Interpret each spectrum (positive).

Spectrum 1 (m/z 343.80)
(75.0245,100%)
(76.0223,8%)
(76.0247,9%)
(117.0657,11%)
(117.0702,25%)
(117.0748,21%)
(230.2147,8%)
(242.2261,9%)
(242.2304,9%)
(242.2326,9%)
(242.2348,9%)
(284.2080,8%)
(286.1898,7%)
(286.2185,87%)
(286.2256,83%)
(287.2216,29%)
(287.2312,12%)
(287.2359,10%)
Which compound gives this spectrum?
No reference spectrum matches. No confident formula. By mass alone: 117.0702 C9H9+, 117.0657 C4H9N2O2+. RT = 7.9 min

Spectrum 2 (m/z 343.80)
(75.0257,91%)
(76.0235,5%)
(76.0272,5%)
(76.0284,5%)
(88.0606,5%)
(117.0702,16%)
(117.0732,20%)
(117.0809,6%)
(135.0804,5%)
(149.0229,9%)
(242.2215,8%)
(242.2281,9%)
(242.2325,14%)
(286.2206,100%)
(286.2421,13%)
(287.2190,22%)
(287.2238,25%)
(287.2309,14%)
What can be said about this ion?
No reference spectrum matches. No confident formula. By mass alone: 135.0804 C9H11O+, 117.0702 C9H9+. RT = 7.9 min

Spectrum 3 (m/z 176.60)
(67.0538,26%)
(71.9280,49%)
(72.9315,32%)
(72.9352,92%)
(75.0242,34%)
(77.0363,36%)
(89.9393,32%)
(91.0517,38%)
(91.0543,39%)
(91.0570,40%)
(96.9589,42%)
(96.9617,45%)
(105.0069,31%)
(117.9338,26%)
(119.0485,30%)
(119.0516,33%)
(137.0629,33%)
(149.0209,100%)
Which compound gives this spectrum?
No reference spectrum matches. No confident formula. RT = 7.9 min

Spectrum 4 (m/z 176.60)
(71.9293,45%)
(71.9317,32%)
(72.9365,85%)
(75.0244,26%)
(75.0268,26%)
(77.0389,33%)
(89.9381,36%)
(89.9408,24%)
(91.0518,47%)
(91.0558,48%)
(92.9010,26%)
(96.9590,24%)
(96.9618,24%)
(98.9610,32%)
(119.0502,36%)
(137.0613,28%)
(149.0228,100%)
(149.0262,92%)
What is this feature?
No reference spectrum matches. No confident formula. RT = 7.9 min

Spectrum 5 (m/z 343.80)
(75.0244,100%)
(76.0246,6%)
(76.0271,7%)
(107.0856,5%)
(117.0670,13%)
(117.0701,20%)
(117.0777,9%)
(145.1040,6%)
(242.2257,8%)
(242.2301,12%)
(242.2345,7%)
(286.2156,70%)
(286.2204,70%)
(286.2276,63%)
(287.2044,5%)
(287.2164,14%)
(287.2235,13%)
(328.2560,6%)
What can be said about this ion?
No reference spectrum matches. No confident formula. By mass alone: 117.0701 C9H9+, 107.0856 C8H11+. RT = 7.9 min

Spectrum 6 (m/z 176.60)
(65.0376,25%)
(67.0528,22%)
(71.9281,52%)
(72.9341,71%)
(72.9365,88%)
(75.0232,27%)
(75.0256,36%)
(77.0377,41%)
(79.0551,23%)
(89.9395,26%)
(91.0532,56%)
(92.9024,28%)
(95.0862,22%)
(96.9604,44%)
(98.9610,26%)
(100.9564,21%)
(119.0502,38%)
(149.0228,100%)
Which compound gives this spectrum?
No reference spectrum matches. No confident formula. RT = 8.0 min

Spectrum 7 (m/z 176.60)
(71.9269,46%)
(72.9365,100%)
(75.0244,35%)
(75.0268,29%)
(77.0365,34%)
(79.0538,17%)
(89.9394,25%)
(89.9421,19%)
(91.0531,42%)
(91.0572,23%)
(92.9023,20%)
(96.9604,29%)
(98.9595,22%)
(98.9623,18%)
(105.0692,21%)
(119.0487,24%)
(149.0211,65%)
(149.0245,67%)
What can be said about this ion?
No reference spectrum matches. No confident formula. RT = 8.0 min

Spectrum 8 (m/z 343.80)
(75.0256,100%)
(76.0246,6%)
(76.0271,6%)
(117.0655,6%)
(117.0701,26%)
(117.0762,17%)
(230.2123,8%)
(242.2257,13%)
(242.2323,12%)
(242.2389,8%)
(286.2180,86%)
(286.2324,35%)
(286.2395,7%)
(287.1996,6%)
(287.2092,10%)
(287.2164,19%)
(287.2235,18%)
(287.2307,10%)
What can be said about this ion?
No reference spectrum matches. No confident formula. By mass alone: 117.0701 C9H9+, 117.0655 C4H9N2O2+. RT = 8.0 min

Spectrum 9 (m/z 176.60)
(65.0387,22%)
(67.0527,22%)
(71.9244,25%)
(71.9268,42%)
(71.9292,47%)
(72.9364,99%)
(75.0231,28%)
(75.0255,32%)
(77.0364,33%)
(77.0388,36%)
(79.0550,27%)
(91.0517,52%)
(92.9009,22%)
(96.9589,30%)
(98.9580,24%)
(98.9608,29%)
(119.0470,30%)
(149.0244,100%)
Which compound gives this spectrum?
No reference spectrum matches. No confident formula. RT = 8.0 min

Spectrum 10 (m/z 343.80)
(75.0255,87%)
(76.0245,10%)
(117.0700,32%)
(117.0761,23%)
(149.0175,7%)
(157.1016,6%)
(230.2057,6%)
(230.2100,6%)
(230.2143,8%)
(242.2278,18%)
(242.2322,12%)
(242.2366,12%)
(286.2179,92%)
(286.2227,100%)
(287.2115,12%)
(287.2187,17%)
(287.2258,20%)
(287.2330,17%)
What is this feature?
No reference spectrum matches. No confident formula. By mass alone: 117.0700 C9H9+. RT = 8.0 min

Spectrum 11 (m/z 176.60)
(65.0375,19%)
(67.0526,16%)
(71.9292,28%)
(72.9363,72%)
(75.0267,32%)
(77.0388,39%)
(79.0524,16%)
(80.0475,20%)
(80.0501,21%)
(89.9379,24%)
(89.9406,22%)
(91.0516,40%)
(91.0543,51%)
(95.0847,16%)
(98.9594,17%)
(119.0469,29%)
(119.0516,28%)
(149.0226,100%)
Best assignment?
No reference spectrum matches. No confident formula. RT = 8.0 min

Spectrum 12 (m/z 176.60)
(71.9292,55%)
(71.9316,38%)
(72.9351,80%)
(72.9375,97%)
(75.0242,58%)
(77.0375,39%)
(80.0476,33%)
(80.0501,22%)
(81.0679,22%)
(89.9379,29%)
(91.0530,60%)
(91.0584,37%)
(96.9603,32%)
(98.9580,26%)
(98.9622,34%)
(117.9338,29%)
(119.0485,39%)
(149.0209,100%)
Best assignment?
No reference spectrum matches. No confident formula. RT = 8.0 min

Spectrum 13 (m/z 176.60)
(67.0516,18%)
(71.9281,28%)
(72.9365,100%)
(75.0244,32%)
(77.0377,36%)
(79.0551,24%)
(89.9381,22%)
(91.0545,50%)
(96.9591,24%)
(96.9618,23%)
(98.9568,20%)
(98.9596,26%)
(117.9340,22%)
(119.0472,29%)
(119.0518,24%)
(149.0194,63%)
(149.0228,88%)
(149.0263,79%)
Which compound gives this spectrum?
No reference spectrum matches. No confident formula. RT = 8.1 min

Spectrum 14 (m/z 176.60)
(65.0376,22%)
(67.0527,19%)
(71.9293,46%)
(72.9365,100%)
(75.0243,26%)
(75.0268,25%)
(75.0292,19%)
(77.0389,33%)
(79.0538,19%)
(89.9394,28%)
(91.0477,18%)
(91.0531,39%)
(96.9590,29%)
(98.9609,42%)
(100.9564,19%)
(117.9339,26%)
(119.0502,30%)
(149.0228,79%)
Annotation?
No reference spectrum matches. No confident formula. RT = 8.1 min

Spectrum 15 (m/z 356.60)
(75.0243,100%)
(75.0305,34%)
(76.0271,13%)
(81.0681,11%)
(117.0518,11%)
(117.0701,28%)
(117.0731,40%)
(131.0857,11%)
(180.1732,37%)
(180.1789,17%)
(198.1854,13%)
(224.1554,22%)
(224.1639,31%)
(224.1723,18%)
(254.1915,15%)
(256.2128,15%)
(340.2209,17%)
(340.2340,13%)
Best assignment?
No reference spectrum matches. No confident formula. By mass alone: 131.0857 C10H11+, 117.0701 C9H9+. RT = 8.1 min

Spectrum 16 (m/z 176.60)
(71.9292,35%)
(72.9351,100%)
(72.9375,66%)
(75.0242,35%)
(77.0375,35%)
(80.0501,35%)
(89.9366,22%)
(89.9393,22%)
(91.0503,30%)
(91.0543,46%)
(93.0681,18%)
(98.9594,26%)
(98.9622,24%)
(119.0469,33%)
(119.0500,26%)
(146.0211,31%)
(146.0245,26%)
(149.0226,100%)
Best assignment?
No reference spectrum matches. No confident formula. RT = 8.1 min

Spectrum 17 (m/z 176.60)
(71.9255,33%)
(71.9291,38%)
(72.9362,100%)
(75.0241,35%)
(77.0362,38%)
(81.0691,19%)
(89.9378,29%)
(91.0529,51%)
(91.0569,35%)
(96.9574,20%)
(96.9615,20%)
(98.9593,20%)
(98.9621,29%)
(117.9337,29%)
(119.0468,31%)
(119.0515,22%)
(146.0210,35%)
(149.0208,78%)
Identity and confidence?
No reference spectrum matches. No confident formula. RT = 8.1 min

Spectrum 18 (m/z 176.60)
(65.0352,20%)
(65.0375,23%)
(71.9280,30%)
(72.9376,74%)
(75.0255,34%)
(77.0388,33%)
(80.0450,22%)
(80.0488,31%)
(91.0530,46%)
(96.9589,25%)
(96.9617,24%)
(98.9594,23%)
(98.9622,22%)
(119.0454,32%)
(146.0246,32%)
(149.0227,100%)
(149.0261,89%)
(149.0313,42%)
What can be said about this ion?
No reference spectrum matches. No confident formula. RT = 8.1 min

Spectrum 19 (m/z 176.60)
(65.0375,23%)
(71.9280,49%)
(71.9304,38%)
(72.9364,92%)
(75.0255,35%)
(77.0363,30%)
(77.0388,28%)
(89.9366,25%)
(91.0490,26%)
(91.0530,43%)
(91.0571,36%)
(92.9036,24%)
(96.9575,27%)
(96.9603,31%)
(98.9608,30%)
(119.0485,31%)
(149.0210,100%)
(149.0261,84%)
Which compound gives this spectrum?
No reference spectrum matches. No confident formula. RT = 8.1 min

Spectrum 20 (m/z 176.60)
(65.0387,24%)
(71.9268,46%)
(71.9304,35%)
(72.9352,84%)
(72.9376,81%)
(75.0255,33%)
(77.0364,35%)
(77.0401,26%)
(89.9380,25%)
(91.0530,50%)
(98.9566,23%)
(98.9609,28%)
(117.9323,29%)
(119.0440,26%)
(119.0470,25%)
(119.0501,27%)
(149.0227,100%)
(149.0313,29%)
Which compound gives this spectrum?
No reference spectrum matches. No confident formula. RT = 8.2 min

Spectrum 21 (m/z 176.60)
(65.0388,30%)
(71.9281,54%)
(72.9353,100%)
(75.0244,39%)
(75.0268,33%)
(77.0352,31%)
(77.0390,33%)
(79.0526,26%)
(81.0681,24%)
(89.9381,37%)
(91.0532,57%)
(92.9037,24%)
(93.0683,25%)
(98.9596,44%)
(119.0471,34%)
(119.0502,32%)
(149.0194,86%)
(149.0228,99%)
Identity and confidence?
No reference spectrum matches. No confident formula. RT = 8.2 min

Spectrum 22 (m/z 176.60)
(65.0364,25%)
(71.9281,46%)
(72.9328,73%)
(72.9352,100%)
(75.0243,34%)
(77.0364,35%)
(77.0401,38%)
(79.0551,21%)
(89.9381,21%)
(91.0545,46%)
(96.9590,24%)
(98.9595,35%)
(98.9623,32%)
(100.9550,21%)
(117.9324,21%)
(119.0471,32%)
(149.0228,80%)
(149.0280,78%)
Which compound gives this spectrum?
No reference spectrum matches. No confident formula. RT = 8.2 min

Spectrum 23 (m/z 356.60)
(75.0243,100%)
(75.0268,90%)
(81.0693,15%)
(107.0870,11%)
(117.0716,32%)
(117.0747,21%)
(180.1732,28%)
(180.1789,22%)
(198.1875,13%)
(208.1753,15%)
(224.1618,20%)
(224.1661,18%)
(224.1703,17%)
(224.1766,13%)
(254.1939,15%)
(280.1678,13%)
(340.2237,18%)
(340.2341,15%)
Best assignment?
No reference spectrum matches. No confident formula. RT = 8.2 min

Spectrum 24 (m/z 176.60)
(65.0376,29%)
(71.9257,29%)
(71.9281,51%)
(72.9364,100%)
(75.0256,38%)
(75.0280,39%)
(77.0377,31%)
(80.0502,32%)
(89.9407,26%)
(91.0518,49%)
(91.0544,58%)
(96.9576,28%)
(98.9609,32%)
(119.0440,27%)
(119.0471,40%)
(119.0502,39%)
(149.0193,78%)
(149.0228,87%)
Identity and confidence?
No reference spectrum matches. No confident formula. RT = 8.2 min

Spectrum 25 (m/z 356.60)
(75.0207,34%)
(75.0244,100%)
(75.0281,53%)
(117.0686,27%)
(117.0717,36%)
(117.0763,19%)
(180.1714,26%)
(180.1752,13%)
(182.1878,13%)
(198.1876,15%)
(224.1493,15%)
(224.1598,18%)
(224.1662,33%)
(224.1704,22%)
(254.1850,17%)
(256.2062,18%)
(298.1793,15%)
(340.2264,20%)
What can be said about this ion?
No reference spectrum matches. No confident formula. RT = 8.2 min

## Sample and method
Organism listed for the study: Water
Material: river water passive sampler extract
Method: in-house method, reversed-phase LC-HRMS
